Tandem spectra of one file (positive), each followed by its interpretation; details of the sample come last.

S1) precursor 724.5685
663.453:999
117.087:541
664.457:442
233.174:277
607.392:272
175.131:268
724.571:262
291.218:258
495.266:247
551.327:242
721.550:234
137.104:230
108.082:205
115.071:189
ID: Tentative composition C42H78NO8+. This ion alone may not settle the call. Much of the strong signal is not assigned to this ion. Retention time: 388 s.

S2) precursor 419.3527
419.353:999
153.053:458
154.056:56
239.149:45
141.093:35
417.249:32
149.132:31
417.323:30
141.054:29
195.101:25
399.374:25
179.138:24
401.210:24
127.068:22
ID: Tentative composition C27H47O3+. Retention time: 384 s.
Peaks:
  419.353 = precursor
  195.101 = C11H15O3+
  153.053 = C8H9O3+
  149.132 = C11H17+
  141.054 = C7H9O3+

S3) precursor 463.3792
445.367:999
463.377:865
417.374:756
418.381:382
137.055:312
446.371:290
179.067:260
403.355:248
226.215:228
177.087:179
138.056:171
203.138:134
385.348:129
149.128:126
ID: Tentative composition C29H51O4+. Retention time: 383 s.
Peaks:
  463.377 = precursor
  445.367 = C29H49O3+
  417.374 = C28H49O2+
  403.355 = C27H47O2+
  385.348 = C27H45O+

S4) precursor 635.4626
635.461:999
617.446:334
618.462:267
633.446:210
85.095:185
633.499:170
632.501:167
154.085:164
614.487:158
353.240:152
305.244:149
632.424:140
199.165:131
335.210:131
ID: Tentative composition C36H63N2O7+. Retention time: 386 s.
Peaks:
  635.461 = precursor
  617.446 = C36H61N2O6+
  353.240 = C19H33N2O4+
  335.210 = C22H27N2O+
  154.085 = C8H12NO2+

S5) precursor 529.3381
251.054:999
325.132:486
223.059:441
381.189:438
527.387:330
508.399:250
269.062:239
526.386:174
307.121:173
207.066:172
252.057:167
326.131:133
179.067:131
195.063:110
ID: Tentative composition C28H49O9+. Retention time: 323 s.

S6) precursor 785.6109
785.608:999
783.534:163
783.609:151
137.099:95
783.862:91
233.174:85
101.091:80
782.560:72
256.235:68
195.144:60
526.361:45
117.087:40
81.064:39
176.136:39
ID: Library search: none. Formula: undetermined. Retention time: 436 s.

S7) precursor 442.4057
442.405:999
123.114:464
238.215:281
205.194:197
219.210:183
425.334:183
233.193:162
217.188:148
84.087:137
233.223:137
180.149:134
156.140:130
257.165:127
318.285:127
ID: Tentative composition C30H52NO+. This ion alone may not settle the call. Retention time: 381 s.

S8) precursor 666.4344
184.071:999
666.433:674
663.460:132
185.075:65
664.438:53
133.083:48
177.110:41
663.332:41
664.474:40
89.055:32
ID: Probably PC 25:1;O2, C33H64NO10P, as [M+H]+. Retention time: 283 s.
Peaks:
  666.433 = precursor
  184.071 = C5H15NO4P+
  177.110 = C8H17O4+

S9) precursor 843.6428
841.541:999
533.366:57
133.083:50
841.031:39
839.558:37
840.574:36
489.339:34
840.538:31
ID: Tentative composition C44H91O14+. A better scan would help confirm this. Much of the strong signal is not assigned to this ion. Retention time: 357 s.

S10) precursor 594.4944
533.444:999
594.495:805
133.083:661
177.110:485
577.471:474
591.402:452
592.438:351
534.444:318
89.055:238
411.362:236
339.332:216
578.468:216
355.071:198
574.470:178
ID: Tentative composition C32H68NO8+. This ion alone may not settle the call. Retention time: 344 s.

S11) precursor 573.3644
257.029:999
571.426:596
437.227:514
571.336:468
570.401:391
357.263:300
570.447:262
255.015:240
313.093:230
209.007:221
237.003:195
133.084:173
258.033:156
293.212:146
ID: Tentative composition C30H53O10+. A better scan would help confirm this. Retention time: 336 s.

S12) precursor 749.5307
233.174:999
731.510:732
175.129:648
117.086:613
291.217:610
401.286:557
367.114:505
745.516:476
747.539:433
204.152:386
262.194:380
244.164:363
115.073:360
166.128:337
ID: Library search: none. Formula: undetermined. Retention time: 375 s.

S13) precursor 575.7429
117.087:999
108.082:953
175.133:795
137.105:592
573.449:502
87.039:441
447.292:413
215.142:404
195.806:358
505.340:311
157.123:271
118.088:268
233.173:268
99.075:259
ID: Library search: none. Formula: undetermined. Small ions: 157.123 C9H17O2+. Retention time: 406 s.

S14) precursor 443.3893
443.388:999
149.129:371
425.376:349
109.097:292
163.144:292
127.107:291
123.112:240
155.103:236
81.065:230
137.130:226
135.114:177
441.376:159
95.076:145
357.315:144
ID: Ion formula C30H51O2+; adduct and structure open. Retention time: 360 s.

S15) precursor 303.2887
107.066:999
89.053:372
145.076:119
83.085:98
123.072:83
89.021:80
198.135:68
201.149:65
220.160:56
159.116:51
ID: Ion formula C18H39O3+; adduct and structure open. A better scan would help confirm this. Much of the strong signal is not assigned to this ion. Retention time: 321 s.

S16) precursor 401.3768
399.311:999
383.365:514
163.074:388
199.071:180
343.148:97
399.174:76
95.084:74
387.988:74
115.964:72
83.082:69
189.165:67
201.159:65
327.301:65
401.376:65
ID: Tentative composition C28H49O+. Much of the strong signal is not assigned to this ion. Retention time: 396 s.

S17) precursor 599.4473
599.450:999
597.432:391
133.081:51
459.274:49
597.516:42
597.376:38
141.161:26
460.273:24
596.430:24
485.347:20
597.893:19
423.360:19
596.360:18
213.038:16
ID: Tentative composition C32H64NaO8+. This ion alone may not settle the call. Retention time: 337 s.

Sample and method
Source: Homo sapiens
MS platform: maXis
This injection: clinical group: healthy; material: skin
Data set: DrugMetabolism
Keywords: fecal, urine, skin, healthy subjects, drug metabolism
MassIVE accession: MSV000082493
